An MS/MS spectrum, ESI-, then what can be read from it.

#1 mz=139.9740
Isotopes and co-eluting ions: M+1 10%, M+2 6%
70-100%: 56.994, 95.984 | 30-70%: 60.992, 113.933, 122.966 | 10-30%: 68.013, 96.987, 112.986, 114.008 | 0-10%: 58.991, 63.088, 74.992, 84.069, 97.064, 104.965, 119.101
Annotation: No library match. No formula scored well. Neutral losses: CO2 to 95.984. tR 15.9 min. Energy setting: 35.
